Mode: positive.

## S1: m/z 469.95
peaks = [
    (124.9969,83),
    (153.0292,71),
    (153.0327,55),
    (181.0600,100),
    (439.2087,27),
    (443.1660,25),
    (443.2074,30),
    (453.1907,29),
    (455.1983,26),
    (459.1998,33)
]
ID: Small ions: 153.0292 C6H5N2O3+. Retention time: 1155 s.

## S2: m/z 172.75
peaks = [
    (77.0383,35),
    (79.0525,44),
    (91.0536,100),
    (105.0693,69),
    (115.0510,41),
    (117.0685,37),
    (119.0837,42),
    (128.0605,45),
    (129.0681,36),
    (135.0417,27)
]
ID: Unknown. Retention time: 1156 s.

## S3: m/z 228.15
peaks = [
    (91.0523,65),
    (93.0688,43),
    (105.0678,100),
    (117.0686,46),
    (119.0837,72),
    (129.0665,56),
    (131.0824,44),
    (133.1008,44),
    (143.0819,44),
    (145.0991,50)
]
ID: Unknown. Retention time: 1155 s.

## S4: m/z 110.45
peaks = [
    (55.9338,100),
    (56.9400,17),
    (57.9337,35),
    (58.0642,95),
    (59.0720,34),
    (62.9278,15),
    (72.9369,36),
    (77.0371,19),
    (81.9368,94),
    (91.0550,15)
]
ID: Not annotated. Retention time: 1155 s.

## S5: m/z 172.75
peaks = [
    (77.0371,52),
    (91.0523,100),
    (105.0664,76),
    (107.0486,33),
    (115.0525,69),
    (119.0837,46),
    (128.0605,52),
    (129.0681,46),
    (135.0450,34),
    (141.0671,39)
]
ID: No annotation. Retention time: 1155 s.

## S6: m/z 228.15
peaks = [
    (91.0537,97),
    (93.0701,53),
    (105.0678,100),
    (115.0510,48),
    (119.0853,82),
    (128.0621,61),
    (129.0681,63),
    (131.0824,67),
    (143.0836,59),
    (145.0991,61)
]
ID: Small ions: 119.0853 C9H11+, 93.0701 C7H9+. Retention time: 1155 s.

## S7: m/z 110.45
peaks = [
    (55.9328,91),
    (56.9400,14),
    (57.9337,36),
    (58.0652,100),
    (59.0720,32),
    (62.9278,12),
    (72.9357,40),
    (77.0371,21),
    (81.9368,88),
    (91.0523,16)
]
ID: No annotation. Retention time: 1155 s.

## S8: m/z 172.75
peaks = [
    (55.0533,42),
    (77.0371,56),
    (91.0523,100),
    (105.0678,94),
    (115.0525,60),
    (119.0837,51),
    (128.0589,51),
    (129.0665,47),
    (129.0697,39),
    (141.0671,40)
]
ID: No confident match or formula. Retention time: 1155 s.

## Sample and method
Organism listed for the study: Water
Method: in-house method, reversed-phase LC-HRMS
Material: drinking water passive sampler extract
